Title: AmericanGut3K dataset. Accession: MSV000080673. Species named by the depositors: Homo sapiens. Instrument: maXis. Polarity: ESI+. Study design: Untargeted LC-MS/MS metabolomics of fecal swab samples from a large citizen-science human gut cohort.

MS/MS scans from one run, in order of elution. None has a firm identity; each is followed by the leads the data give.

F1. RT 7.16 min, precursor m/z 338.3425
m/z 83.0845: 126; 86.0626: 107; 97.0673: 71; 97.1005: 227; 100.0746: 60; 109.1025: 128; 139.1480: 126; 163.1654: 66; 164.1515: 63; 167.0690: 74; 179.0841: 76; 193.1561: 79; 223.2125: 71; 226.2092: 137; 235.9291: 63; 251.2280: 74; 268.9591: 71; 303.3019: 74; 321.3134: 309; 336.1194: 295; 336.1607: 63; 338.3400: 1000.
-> Tentatively the lipid FA 22:1 amide (C22H43NO, [M+H]+).

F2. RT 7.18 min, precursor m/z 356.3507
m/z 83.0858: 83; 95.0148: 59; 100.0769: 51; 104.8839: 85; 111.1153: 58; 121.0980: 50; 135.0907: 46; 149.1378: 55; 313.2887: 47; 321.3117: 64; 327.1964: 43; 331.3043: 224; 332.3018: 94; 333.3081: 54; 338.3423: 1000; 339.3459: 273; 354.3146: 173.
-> Ion C22H46NO2+, likely [M+H]+ of C22H45NO2; structure open. Estimated probability 0.78.
Peak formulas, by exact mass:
338.3423 C22H44NO+
83.0858 C6H11+

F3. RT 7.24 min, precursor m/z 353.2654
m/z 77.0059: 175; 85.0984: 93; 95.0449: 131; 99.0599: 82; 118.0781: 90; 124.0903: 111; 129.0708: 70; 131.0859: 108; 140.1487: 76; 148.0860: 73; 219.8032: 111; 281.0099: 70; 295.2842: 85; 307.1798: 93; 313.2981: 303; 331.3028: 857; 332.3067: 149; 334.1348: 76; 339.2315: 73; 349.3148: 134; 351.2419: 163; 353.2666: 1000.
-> Ion formula C19H38NaO4+; adduct and structure open. Another ion of the same compound would help confirm this. Some main peaks are unassigned, so the spectrum may be mixed.

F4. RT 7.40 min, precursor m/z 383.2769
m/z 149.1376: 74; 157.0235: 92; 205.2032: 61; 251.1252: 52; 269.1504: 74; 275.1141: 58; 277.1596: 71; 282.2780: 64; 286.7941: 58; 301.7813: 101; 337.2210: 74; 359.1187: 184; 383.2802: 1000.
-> Ion formula probably C22H39O5+. This scan alone may not settle the call.

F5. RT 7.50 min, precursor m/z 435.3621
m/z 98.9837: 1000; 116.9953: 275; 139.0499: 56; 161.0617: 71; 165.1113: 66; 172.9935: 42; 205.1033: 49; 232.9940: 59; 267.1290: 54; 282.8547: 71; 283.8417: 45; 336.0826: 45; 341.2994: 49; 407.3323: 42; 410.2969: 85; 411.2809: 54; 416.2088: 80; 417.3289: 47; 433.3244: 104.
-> Ion C24H52O4P+, likely [M+H]+ of C24H51O4P; structure open. Class: Organic phosphoric acids and derivatives. This scan alone may not settle the call. Estimated probability 0.74.
Structure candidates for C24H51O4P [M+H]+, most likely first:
Tris(2-ethylhexyl)phosphate, CCCCC(CC)COP(=O)(OCC(CC)CCCC)OCC(CC)CCCC (0.35)
other (0.65)
Peak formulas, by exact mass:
98.9837 H4O4P+

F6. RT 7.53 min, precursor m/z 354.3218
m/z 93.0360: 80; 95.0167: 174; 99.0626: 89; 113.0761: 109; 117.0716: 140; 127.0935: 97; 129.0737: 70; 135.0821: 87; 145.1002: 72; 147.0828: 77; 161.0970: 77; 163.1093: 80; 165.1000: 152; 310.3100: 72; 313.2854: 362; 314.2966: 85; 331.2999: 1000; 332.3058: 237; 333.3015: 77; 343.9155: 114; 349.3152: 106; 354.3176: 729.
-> Fragments with one fitting formula: 145.1002 C11H13+. Formula: undetermined. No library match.

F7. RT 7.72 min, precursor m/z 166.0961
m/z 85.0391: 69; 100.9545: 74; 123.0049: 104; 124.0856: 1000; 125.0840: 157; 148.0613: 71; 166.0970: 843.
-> Precursor loses C2H2O to 124.0856. Fragments with one fitting formula: 85.0391 C3H5N2O+. Formula: undetermined. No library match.

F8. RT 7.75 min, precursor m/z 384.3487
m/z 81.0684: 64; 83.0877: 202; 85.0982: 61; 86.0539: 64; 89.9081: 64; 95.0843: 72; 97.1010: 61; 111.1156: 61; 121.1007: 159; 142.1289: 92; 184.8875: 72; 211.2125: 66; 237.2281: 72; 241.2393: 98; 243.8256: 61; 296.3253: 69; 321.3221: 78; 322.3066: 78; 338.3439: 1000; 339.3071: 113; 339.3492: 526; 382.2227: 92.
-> Ion formula probably C23H46NO3+.

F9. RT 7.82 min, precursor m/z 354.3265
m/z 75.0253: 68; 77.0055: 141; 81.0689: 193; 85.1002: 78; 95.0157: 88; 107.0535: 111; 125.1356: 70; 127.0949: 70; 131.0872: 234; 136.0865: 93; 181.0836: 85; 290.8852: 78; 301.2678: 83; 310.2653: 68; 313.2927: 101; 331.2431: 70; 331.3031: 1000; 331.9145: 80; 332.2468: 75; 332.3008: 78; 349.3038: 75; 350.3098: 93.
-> Fragments with one fitting formula: 85.1002 C6H13+, 81.0689 C6H9+. Formula: undetermined. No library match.

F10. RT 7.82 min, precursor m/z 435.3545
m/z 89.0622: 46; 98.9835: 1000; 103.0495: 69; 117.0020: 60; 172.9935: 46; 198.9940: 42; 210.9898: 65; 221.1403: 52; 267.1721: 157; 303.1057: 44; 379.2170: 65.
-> Ion formula probably C24H48N2NaO3+. This scan alone may not settle the call. Estimated probability 0.69.
Structure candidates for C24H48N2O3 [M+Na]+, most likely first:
2-amino-6-(octadecanoylamino)hexanoic acid, CCCCCCCCCCCCCCCCCC(=O)NCCCCC(N)C(=O)O (0.34)
other (0.66)
Peak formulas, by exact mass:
103.0495 C3H7N2O2+

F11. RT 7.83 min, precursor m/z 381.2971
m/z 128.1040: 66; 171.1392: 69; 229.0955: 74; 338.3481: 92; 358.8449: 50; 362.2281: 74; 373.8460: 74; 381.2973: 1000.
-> Ion formula probably C21H42NaO4+. This scan alone may not settle the call.

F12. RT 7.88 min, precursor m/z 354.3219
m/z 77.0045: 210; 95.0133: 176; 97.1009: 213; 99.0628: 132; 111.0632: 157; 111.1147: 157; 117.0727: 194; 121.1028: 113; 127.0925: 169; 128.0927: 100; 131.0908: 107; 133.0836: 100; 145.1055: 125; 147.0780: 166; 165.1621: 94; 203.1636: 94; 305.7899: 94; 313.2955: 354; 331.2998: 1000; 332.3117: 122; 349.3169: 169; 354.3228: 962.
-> Fragments with one fitting formula: 97.1009 C7H13+, 95.0133 C5H3O2+. Formula: undetermined. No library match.

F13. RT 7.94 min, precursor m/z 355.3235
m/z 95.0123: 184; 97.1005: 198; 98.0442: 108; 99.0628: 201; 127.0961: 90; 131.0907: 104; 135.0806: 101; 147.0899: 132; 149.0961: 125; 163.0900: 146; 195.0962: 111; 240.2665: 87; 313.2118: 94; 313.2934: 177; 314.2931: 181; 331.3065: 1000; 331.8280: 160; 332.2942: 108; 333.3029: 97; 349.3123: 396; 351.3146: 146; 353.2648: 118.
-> Fragments with one fitting formula: 149.0961 C10H13O+, 135.0806 C9H11O+, 97.1005 C7H13+, 95.0123 C5H3O2+. Formula: undetermined. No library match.

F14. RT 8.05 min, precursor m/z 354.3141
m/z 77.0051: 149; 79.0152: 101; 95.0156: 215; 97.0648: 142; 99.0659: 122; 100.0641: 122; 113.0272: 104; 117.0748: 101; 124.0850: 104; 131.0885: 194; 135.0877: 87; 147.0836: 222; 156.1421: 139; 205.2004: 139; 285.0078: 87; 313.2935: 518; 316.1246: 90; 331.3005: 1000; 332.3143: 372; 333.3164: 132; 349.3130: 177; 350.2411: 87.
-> Fragments with one fitting formula: 99.0659 C3H7N4+. Formula: undetermined. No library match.

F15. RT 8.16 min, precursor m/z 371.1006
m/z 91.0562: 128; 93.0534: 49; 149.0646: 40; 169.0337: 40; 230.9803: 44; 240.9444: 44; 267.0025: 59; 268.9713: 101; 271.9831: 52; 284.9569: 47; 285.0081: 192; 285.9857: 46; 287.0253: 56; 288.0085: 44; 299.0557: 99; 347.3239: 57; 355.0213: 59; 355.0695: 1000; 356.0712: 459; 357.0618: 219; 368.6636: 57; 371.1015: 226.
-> Likely siloxane background ion. Estimated probability 0.95.
